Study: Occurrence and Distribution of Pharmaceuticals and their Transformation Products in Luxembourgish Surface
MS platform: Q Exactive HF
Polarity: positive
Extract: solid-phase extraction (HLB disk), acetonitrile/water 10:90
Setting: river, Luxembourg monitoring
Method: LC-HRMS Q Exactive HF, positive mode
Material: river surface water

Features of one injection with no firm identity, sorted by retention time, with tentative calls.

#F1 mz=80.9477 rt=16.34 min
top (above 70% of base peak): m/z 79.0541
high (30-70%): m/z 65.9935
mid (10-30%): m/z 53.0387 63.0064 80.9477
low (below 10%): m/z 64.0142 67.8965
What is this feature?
Unknown.

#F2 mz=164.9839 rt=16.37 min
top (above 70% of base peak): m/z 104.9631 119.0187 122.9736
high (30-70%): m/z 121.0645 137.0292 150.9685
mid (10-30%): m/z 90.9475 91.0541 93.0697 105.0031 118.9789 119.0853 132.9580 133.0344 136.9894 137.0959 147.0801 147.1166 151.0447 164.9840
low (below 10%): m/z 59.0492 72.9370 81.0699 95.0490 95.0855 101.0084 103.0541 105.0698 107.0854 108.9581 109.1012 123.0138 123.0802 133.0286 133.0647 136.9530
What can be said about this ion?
Losses from the precursor: CO to 136.9894, CH4O to 132.9580, C2H2O to 122.9736, C2H4O2 to 104.9631.

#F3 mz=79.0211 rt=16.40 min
top (above 70% of base peak): m/z 79.0210 [C2H7OS+ precursor]
high (30-70%): m/z 63.9977
mid (10-30%): m/z 61.0107 [C2H5S+ (H2O lost)]
low (below 10%): m/z 62.0185 62.9898
Which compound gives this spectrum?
C2H6OS, seen as [M+H]+; assigned to Dimethyl sulfoxide, C[S+](C)[O-]. (p = 0.90).
Candidates for C2H6OS [M+H]+, with the chance of each: Dimethyl sulfoxide, C[S+](C)[O-] 0.90 | none of these 0.10

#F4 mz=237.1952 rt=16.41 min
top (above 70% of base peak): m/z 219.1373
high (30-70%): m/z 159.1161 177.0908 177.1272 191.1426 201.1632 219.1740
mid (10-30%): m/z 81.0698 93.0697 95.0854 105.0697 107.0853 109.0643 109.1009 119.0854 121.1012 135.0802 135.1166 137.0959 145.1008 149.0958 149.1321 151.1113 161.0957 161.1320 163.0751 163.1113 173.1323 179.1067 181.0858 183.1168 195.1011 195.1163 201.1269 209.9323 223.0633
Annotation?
Small ions: 163.1113 C11H15O+, 161.1320 C12H17+, 151.1113 C10H15O+, 149.1321 C11H17+, 149.0958 C10H13O+, 137.0959 C9H13O+, 135.1166 C10H15+, 135.0802 C9H11O+, 121.1012 C9H13+, 119.0854 C9H11+, 109.1009 C8H13+, 109.0643 C7H9O+, 107.0853 C8H11+, 105.0697 C8H9+, 95.0854 C7H11+, 93.0697 C7H9+, 81.0698 C6H9+.

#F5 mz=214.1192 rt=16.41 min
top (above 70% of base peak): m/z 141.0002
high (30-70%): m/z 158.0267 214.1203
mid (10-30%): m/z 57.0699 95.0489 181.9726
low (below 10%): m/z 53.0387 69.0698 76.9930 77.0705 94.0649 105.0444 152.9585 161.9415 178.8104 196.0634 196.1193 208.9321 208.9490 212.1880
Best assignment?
Best ion formula, uncertain: C12H17NNaO+. This ion alone may not settle the call. Much of the strong signal is not assigned to this ion.

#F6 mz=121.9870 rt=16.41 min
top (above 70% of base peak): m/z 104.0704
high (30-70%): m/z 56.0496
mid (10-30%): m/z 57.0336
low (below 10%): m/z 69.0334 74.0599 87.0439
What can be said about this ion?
No annotation.

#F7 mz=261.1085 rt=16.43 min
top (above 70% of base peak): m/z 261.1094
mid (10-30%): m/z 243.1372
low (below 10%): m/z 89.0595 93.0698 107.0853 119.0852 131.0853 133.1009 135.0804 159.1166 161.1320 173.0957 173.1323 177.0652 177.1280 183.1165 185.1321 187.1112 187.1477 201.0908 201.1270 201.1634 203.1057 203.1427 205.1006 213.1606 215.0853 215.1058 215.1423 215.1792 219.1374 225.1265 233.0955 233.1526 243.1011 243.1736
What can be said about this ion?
Best ion formula, uncertain: C13H18NaO4+. This scan alone may not settle the call.

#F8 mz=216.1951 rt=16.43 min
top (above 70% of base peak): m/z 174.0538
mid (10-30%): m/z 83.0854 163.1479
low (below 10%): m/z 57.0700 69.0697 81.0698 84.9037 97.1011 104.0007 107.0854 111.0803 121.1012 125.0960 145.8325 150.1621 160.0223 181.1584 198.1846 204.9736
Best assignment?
Best ion formula, uncertain: C12H26NO2+.

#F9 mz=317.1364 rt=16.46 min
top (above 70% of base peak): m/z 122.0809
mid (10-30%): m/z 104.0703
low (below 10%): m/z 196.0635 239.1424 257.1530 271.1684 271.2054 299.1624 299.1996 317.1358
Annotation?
Small ions: 122.0809 C4H12NO3+, 104.0703 C4H10NO2+. Ranked ion formulas (unconfirmed): C12H22N4O4P+, score 0.74. If right, neutral C12H21N4O4P, [M+H]+.

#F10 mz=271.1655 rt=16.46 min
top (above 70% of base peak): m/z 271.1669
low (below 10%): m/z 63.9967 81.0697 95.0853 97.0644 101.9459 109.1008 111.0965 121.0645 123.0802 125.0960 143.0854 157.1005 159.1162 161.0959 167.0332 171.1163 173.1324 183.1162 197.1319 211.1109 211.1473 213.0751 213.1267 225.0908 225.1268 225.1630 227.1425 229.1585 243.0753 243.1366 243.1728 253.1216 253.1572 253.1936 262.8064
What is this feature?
Best ion formula, uncertain: C16H24NaO2+. This ion alone may not settle the call.

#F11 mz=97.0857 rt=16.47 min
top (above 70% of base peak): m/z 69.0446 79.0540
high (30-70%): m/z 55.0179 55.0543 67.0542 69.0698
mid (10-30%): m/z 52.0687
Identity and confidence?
No annotation.

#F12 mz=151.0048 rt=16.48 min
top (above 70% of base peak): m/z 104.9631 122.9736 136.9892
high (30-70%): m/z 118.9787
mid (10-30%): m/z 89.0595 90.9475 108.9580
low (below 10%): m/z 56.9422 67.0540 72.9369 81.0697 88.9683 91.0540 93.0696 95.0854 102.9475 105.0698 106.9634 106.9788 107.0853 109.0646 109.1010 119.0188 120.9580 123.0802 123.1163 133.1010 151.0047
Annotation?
Reads as inorganic or metal-containing ion. (p = 0.80)

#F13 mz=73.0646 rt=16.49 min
top (above 70% of base peak): m/z 55.0543 [C4H7+ (H2O lost)]
high (30-70%): m/z 73.0647 [C4H9O+ precursor]
low (below 10%): m/z 53.0024 53.0388 58.0414
Identity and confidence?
Ion C4H9O+, likely [M+H]+ of C4H8O; structure open. Class: Organooxygen compounds. (p = 0.95).
Candidates for C4H8O [M+H]+, with the chance of each: Butanone, CCC(C)=O 0.47 | 2-methylpropanal, CC(C)C=O 0.11 | none of these 0.42

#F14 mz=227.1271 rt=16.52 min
top (above 70% of base peak): m/z 90.9765 121.0645 [C8H9O+]
mid (10-30%): m/z 89.0596 [C4H9O2+] 93.0698 [C7H9+] 99.0440 [C5H7O2+] 165.0905 [C10H13O2+ (C2H6O2 lost)] 227.1257 [C12H19O4+ precursor]
low (below 10%): m/z 57.0699 [C4H9+] 71.0489 [C4H7O+] 81.0698 [C6H9+] 85.0645 [C5H9O+] 91.0541 95.0489 [C6H7O+] 95.0854 [C7H11+] 105.0698 107.0853 [C8H11+] 109.1009 [C8H13+] 125.0954 135.1163 138.0606 139.0753 [C8H11O2+ (C4H8O2 lost)] 147.0798 [C10H11O+ (C2H8O3 lost)] 153.0907 157.1006 163.1467 171.1161 183.1375 [C11H19O2+ (CO2 lost)] 185.0962 185.1319 191.1421 195.1374 199.1105 209.1173 [C12H17O3+ (H2O lost)] 209.1312 209.1529 212.1187
Best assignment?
The ion is C12H19O4+. (p = 0.94)

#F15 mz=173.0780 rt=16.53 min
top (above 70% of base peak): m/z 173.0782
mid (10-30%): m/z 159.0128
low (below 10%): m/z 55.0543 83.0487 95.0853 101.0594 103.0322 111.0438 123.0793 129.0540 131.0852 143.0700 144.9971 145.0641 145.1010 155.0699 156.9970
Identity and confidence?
Small ions: 101.0594 C5H9O2+.

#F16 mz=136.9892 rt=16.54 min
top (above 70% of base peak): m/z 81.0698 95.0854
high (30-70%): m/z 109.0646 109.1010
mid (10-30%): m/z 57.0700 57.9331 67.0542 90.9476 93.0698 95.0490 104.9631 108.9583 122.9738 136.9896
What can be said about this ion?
Reads as iron adduct ion (FeC2H9O3+). This scan alone may not settle the call. (p = 0.95)
